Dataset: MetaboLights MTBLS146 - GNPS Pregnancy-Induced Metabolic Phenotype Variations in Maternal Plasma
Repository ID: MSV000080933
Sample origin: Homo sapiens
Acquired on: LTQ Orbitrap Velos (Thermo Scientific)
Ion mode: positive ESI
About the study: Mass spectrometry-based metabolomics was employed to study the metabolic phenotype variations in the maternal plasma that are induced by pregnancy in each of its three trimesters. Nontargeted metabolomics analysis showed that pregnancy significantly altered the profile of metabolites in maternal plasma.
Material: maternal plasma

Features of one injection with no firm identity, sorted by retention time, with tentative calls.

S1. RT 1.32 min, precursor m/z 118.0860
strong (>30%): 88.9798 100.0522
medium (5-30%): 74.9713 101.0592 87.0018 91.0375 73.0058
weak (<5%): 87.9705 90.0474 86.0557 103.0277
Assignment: Tentative composition C5H12NO2+. Some main peaks are unassigned, so the spectrum may be mixed.

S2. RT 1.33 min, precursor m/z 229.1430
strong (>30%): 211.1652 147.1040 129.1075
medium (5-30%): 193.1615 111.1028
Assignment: Tentative composition C12H21O4+. This scan alone may not settle the call. Some main peaks are unassigned, so the spectrum may be mixed.

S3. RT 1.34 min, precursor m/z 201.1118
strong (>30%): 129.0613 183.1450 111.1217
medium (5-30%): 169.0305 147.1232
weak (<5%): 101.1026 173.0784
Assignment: Tentative composition C10H17O4+. This scan alone may not settle the call. Some main peaks are unassigned, so the spectrum may be mixed.

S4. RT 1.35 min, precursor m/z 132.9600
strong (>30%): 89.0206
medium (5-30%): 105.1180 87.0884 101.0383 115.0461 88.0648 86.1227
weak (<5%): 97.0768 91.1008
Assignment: Likely inorganic or metal-containing ion. This scan alone may not settle the call. Confidence 0.78.

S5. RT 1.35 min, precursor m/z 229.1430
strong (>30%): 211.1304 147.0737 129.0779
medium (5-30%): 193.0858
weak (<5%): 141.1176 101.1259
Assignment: Tentative composition C12H21O4+. This scan alone may not settle the call.

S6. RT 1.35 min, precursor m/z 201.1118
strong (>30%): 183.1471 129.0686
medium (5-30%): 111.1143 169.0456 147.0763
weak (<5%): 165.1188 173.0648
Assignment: Tentative composition C10H17O4+. This scan alone may not settle the call. Some main peaks are unassigned, so the spectrum may be mixed.

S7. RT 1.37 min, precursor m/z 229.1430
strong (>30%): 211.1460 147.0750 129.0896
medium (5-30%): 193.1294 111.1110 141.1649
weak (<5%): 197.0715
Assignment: Tentative composition C12H21O4+. This scan alone may not settle the call. Some main peaks are unassigned, so the spectrum may be mixed.

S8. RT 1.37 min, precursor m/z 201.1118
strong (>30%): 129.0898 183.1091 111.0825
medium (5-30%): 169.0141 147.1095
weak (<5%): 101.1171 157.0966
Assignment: Tentative composition C10H17O4+. This scan alone may not settle the call. Some main peaks are unassigned, so the spectrum may be mixed.

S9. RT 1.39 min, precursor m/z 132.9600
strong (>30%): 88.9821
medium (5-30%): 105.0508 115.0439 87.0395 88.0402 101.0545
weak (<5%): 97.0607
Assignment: Likely inorganic or metal-containing ion. This scan alone may not settle the call. Confidence 0.78.

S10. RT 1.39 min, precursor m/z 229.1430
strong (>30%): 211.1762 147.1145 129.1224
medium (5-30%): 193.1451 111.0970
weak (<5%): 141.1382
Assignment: Tentative composition C12H21O4+. Some main peaks are unassigned, so the spectrum may be mixed.

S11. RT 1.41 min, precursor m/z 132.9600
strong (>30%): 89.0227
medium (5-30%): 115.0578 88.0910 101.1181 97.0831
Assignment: Likely inorganic or metal-containing ion. This scan alone may not settle the call. Confidence 0.78.

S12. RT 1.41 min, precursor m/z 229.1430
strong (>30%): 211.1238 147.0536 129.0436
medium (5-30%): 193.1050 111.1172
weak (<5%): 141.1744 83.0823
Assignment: Tentative composition C12H21O4+. This scan alone may not settle the call. Some main peaks are unassigned, so the spectrum may be mixed.

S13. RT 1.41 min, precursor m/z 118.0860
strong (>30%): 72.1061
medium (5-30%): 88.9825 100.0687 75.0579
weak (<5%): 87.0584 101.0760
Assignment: Tentative composition C5H12NO2+. Some main peaks are unassigned, so the spectrum may be mixed.

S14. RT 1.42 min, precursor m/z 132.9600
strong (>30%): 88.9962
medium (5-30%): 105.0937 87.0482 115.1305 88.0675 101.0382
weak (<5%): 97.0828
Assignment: Likely inorganic or metal-containing ion. This scan alone may not settle the call. Confidence 0.78.

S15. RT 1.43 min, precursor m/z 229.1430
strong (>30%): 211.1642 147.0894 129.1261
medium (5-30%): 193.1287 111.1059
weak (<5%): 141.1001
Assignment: Tentative composition C12H21O4+. This scan alone may not settle the call. Some main peaks are unassigned, so the spectrum may be mixed.

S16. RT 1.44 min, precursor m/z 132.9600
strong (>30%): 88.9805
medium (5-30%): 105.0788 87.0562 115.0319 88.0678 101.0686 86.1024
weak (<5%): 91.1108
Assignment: Likely inorganic or metal-containing ion. This scan alone may not settle the call. Confidence 0.78.

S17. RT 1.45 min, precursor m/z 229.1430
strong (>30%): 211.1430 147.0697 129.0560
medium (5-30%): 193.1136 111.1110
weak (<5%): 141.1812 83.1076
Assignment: Tentative composition C12H21O4+. This scan alone may not settle the call. Some main peaks are unassigned, so the spectrum may be mixed.

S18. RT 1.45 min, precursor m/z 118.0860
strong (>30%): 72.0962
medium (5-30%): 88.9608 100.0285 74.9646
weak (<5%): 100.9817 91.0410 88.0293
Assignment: Tentative composition C5H12NO2+. Some main peaks are unassigned, so the spectrum may be mixed.

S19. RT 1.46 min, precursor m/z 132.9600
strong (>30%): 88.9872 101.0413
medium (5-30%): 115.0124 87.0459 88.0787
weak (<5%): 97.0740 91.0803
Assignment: Likely inorganic or metal-containing ion. This scan alone may not settle the call. Confidence 0.78.
